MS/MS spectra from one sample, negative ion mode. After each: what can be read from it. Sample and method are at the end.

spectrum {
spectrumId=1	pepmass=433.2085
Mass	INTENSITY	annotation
301.0350	16
300.9984	24
300.0276	15
299.9912	45
272.0649	9
271.0613	100
151.0040	67
119.0505	32	C8H7O-
107.0141	18
101.0247	11	C4H5O3-
83.0140	12	C4H3O2-
71.0138	11	C3H3O2-
65.0033	11	C4HO-
59.0139	91	C2H3O2-
}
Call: Composition C20H33O10-; not identified further. Confidence 0.94. Collision energy 27.5.

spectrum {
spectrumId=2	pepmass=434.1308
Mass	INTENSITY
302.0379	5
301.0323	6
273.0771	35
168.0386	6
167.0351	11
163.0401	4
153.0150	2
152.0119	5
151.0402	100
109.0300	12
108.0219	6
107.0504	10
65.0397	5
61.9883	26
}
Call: Small ions: 109.0300 C6H5O2-, 107.0504 C7H7O-, 65.0397 C5H5-. Collision energy 27.5.

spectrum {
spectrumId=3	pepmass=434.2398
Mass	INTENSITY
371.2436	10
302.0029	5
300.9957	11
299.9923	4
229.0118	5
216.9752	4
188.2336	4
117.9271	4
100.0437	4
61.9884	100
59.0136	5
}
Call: Candidate ion formulas, none certain: C20H36NO9-, score 0.76. Collision energy 27.5.

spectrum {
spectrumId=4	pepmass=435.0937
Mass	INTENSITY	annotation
435.0939	8	C20H19O11- (precursor)
303.0511	23	C15H11O7-
285.0407	53	C15H9O6-
178.9987	21
177.0195	6	C9H5O4-
152.0118	17	C7H4O4-•
151.0402	22	C8H7O3-
151.0039	100
150.0324	21	C8H6O3-•
125.0246	29	C6H5O3-
123.0454	10	C7H7O2-
107.0140	23
83.0139	9	C4H3O2-
65.0033	19	C4HO-
}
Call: Tentatively Taxifolin 3-arabinoside, O=C1c2c(O)cc(O)cc2OC(c2ccc(O)c(O)c2)C1OC1OC(CO)C(O)C1O or a related isomer (C20H20O11, [M-H]-). Class: Flavonoids. Confidence 0.52. Collision energy 27.5.
Possible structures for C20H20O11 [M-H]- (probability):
taxifolin 3-O-xylopyranoside, O=C1c2c(O)cc(O)cc2OC(c2ccc(O)c(O)c2)C1OC1OCC(O)C(O)C1O (13%)
Taxifolin 3-arabinoside, O=C1c2c(O)cc(O)cc2OC(c2ccc(O)c(O)c2)C1OC1OC(CO)C(O)C1O (10%)
other (77%)

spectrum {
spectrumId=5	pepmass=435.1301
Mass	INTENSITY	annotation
435.1319	10	C21H23O10- (precursor)
274.0805	3
273.0770	38	C15H13O5-
163.0404	4
152.0436	4
151.0402	100	C8H7O3-
135.0087	1
125.0244	1
109.0296	13	C6H5O2-
107.0504	9	C7H7O-
65.0397	5	C5H5-
}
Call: Tentatively O=C(CCc1ccc(O)c(OC2OC(CO)C(O)C(O)C2O)c1)c1ccc(O)cc1O or a related isomer (C21H24O10, [M-H]-). Class: Flavonoids. Confidence 0.52. Collision energy 27.5.

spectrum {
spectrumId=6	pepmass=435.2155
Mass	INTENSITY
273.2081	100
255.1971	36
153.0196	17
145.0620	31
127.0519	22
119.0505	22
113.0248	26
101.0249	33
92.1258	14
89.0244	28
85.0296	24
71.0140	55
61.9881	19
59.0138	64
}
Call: Small ions: 145.0620 C5H9N2O3-, 127.0519 C5H7N2O2-, 113.0248 C5H5O3-, 101.0249 C4H5O3-, 89.0244 C3H5O3-, 85.0296 C4H5O2-, 71.0140 C3H3O2-, 59.0138 C2H3O2-. Possible markers: 113.0248 (hexuronic acid or hexose fragment), 89.0244 (lactate). Collision energy 27.5.

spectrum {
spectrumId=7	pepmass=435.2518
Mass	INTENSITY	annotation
163.1125	14	C11H15O-
152.9961	100	C3H6O5P-
133.1515	7
78.9590	74	O3P-
55.8995	7
}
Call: Likely formula C21H41O7P ([M-H]-, ion C21H40O7P-). Class: Glycerophospholipids. Confidence 0.92. Collision energy 27.5.

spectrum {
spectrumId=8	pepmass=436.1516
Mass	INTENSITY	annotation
436.1519	50	C23H22N3O6- (precursor)
360.1358	4	C21H18N3O3-
187.0881	2
170.0461	29	C7H8NO4-
138.0199	32	C6H4NO3-
137.0441	2
136.0406	94	C7H6NO2-
116.0507	2
110.0248	2
98.0249	5	C4H4NO2-
95.0141	8	C5H3O2-
93.0541	3
92.0507	100	C6H6N-
70.0909	2
}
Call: Ion formula probably C23H22N3O6-. Confidence 0.79. Collision energy 27.5.
Possible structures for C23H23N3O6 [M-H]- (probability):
O=C(O)c1ccc(N2C(=O)CC(N3CCN(Cc4ccc5c(c4)OCO5)CC3)C2=O)cc1 (13%)
other (87%)

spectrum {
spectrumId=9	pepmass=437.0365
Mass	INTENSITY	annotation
317.0303	81	C15H9O8-
305.0302	23	C14H9O8-
299.0190	9
275.0196	26	C13H7O7-
274.0120	28
273.0404	38	C14H9O6-
273.0043	100
245.0094	22
217.0142	12
201.0195	9
173.0248	10
98.9560	13
96.9601	11
87.0089	55	C3H3O3-
}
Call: Ion formula probably C18H13O13-. Confidence 0.58. Collision energy 27.5.

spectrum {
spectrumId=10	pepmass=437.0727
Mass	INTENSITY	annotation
437.0728	100	C19H17O12- (precursor)
276.0230	6
275.0197	78	C13H7O7-
274.0121	56
273.0035	6
258.0155	3
257.0094	14
247.0247	7	C12H7O6-
245.0091	3
229.0140	8
218.0219	11	C11H6O5-•
203.0347	3
190.0273	9	C10H6O4-•
189.0200	3
}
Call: Tentatively O=c1c2cc(O)c(O)cc2oc2cc(O)c(OC3OC(CO)C(O)C(O)C3O)c(O)c12 or a related isomer (C19H18O12, [M-H]-). Confidence 0.51. Collision energy 27.5.

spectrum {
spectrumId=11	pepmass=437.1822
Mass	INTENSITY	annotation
183.1029	100	C10H15O3-
161.0459	36	C6H9O5-
139.1131	33	C9H15O-
132.0457	16
123.0091	12
113.0246	17	C5H5O3-
109.0297	87	C6H5O2-
108.0219	54	C6H4O2-•
101.0245	21	C4H5O3-
95.0139	19	C5H3O2-
85.0297	28	C4H5O2-
73.0295	8	C3H5O2-
71.0139	39	C3H3O2-
69.0347	10	C4H5O-
}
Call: Tentatively C=CC(C)(O)CCC=C(C)C(=O)OCC1OC(Oc2ccc(O)cc2)C(O)C(O)C1O or a related isomer (C22H30O9, [M-H]-). Confidence 0.50. Collision energy 27.5.

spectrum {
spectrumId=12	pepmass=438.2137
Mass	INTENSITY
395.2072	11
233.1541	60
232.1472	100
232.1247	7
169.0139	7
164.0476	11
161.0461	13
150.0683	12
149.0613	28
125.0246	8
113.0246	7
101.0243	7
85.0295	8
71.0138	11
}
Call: Neutral losses: HNCO to 395.2072. Small ions: 161.0461 C6H9O5-, 125.0246 C6H5O3-, 113.0246 C5H5O3-, 101.0243 C4H5O3-, 85.0295 C4H5O2-, 71.0138 C3H3O2-. Collision energy 27.5.

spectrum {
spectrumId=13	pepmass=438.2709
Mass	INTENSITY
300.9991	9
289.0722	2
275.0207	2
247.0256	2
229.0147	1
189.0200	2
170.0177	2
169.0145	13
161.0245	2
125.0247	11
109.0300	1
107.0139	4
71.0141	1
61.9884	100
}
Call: Candidate ion formulas, none certain: C20H40NO9-, score 0.85. Assuming C20H40NO9-: peaks explained: 169.0145 C7H5O5-, 125.0247 C6H5O3-. Collision energy 27.5.

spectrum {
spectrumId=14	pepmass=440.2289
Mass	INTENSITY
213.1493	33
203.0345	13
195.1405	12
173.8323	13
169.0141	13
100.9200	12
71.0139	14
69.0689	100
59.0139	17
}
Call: Ion formula probably C22H34NO8-. Much of the strong signal is not assigned to this ion. Collision energy 27.5.

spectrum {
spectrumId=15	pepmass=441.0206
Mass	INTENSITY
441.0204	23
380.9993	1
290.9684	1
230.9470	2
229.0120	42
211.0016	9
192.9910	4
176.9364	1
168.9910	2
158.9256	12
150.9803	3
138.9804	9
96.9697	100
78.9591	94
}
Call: Reads as inorganic or metal-containing ion. Confidence 0.65. Collision energy 27.5.

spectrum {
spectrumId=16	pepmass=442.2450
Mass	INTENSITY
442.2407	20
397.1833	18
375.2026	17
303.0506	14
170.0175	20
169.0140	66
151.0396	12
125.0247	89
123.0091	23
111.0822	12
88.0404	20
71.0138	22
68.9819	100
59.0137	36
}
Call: Small ions: 125.0247 C6H5O3-, 111.0822 C7H11O-, 88.0404 C3H6NO2-, 71.0138 C3H3O2-, 59.0137 C2H3O2-. Collision energy 27.5.

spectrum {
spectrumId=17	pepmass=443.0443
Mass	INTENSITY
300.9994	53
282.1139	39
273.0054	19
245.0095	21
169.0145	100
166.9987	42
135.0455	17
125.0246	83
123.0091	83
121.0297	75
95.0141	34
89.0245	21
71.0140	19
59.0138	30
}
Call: Candidate ion formulas, none certain: C21H15O9S-, score 0.59. The first would be C21H16O9S as [M-H]-. Assuming C21H15O9S-: assigned ions: 169.0145 C7H5O5-, 135.0455 C8H7O2-, 125.0246 C6H5O3-, 121.0297 C7H5O2-, 95.0141 C5H3O2-, 89.0245 C3H5O3-, 71.0140 C3H3O2-, 59.0138 C2H3O2-. Collision energy 27.5.

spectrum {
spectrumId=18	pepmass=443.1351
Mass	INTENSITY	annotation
399.1450	16	C22H23O7-
293.1033	16	C15H17O6-
289.0721	100	C15H13O6-
271.0613	36	C15H11O5-
245.0820	23	C14H13O4-
203.0713	23	C12H11O3-
171.0666	28	C8H11O4-
145.0297	20	C9H5O2-
137.0246	75	C7H5O3-
127.0767	42	C7H11O2-
125.0246	96	C6H5O3-
123.0452	17	C7H7O2-
109.0296	35	C6H5O2-
57.0345	20	C3H5O-
}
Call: Tentatively O=C(O)C1CCCCC1C(=O)OC1Cc2c(O)cc(O)cc2OC1c1ccc(O)c(O)c1 (C23H24O9, [M-H]-). Class: Flavonoids. Confidence 0.65. Collision energy 27.5.
Possible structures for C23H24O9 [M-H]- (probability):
O=C(O)C1CCCCC1C(=O)OC1Cc2c(O)cc(O)cc2OC1c1ccc(O)c(O)c1 (65%)
other (35%)

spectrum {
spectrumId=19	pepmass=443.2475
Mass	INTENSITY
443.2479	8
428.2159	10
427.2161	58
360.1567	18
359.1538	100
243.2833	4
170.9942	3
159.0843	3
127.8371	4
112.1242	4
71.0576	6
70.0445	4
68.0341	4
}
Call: Candidate ion formulas, none certain: C23H39O6S-, score 0.72. The first would be C23H40O6S as [M-H]-. Assuming C23H39O6S-: peaks explained: 427.2161 C22H35O6S-, 359.1538 C17H27O6S-. Collision energy 27.5.

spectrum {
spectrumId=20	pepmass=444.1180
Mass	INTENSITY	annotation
444.1169	100	C22H17F3N3O4- (precursor)
400.1274	8	C21H17F3N3O2-
271.0699	6
263.0803	14	C14H10F3N2-
253.0599	5	C12H8F3N2O-
218.0456	7	C11H8NO4-
186.0563	7	C11H8NO2-
174.0559	10	C10H8NO2-
142.0664	52	C10H8N-
136.0408	6
130.0663	12	C9H8N-
112.0407	7	C5H6NO2-
98.0249	34	C4H4NO2-
92.0507	9	C6H6N-
}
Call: Ion formula probably C22H17F3N3O4-. Confidence 0.59. Collision energy 27.5.

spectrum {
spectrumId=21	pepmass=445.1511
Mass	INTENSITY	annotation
445.1493	16	C23H25O9- (precursor)
401.1602	40	C22H25O7-
295.1190	16	C15H19O6-
289.0719	68	C15H13O6-
271.0613	36	C15H11O5-
203.0717	16	C12H11O3-
173.0820	35	C8H13O4-
145.0297	22	C9H5O2-
137.0246	98	C7H5O3-
125.0246	100	C6H5O3-
111.0817	21	C7H11O-
109.0296	24	C6H5O2-
89.0245	18	C3H5O3-
57.0346	18	C3H5O-
}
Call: Ion formula probably C23H25O9-. Confidence 0.70. Collision energy 27.5.

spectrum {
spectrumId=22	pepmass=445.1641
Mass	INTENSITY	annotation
445.1625	3	C21H30ClO8- (precursor)
401.1004	7	C18H22ClO8-
313.0002	3
283.1170	3
248.1377	8
247.1341	100	C15H19O3-
203.1441	13	C14H19O-
197.0233	3
169.0144	2
165.0924	5	C10H13O2-
151.1130	12	C10H15O-
125.0247	3
119.0502	8	C8H7O-
59.0137	3
}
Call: Ion formula probably C21H30ClO8-. Confidence 0.66. Collision energy 27.5.

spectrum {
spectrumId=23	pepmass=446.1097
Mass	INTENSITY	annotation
446.1096	100	C21H20NO10- (precursor)
315.0149	38
313.0569	10	C13H13O9-
301.0353	11	C15H9O7-
300.0279	14	C15H8O7-•
299.9915	34
271.0250	8
169.0144	50	C7H5O5-
151.0038	13
139.0035	5
125.0246	35	C6H5O3-
123.0091	15
107.0141	10
71.0138	7	C3H3O2-
}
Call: Tentatively N#CC(OC1OC(COC(=O)c2cc(O)c(O)c(O)c2)C(O)C(O)C1O)c1ccccc1 or a related isomer (C21H21NO10, [M-H]-). Confidence 0.51. Collision energy 27.5.
Possible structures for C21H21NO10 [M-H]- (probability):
N#CC(OC1OC(COC(=O)c2cc(O)c(O)c(O)c2)C(O)C(O)C1O)c1ccccc1 (13%)
other (87%)

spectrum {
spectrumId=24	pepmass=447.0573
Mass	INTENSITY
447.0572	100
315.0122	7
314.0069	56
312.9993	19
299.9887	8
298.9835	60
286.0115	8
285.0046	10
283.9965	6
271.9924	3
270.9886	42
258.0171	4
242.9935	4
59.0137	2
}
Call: Tentatively COc1c(OC2OCC(O)C(O)C2O)cc2c(=O)oc3c(O)c(O)cc4c(=O)oc1c2c34 or a related isomer (C20H16O12, [M-H]-). Confidence 0.51. Collision energy 27.5.

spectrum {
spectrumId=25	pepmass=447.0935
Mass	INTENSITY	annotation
447.0938	23	C21H19O11- (precursor)
285.0404	79	C15H9O6-
284.0327	100	C15H8O6-•
283.0251	10
257.0448	6
256.0378	10
255.0301	19
240.0423	6
239.0351	8
227.0351	8	C13H7O4-
211.0403	7	C13H7O3-
169.0148	6	C7H5O5-
147.0089	13
125.0246	24	C6H5O3-
}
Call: Tentatively Luteolin-7-glucoside, O=c1cc(-c2ccc(O)c(O)c2)oc2cc(OC3OC(CO)C(O)C(O)C3O)cc(O)c12 or a related isomer (C21H20O11, [M-H]-). Confidence 0.52. Collision energy 27.5.

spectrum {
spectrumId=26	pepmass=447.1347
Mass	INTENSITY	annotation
447.1349	100	C19H29O8P2- (precursor)
431.1021	3
417.1241	1
301.0361	3
300.0269	4
271.0248	2
255.0298	1
211.1348	1
205.1605	1
179.0115	2	C5H8O5P-
158.9258	2
149.0011	21	C4H6O4P-
96.9696	3	H2O4P-
78.9591	44	O3P-
}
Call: Ion formula probably C19H29O8P2-. Confidence 0.57. Collision energy 27.5.
Possible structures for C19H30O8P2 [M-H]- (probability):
CC(C)(C)c1ccc(OP2(=O)OCC3(COP(=O)(O)OC3)CO2)c(C(C)(C)C)c1 (47%)
other (53%)

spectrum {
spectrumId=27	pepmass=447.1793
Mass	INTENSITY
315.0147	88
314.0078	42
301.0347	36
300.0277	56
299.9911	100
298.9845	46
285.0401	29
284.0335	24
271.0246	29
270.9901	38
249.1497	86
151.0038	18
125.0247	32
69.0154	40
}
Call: Ion formula probably C21H32ClO8-. Much of the strong signal is not assigned to this ion. Collision energy 27.5.

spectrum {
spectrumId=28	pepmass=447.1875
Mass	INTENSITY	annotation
315.0515	9
301.0353	41
300.0276	56
271.0250	32
255.0297	19
243.0299	8	C13H7O5-
225.1133	56	C12H17O4-
211.1342	15	C12H19O3-
183.1031	9	C10H15O3-
165.0924	5	C10H13O2-
151.0038	12
113.0247	6	C5H5O3-
71.0138	6	C3H3O2-
59.0138	100	C2H3O2-
}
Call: Ion formula probably C20H31O11-. Confidence 0.76. Collision energy 27.5.

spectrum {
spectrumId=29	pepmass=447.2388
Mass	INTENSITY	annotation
447.2386	100	C25H35O7- (precursor)
301.0353	16
300.0275	19
271.0253	9
255.0308	7
169.0132	8
168.0065	95	C7H4O5-•
151.0037	7
140.0117	35	C6H4O4-•
139.0037	28
136.9880	17
127.0039	11	C5H3O4-
124.0165	13	C6H4O3-•
111.0090	23	C5H3O3-
}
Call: Likely formula C25H36O7 ([M-H]-, ion C25H35O7-). Confidence 0.80. Collision energy 27.5.

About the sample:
Species named by the depositors: Persicaria chinensis
MS platform: Q Exactive
Project: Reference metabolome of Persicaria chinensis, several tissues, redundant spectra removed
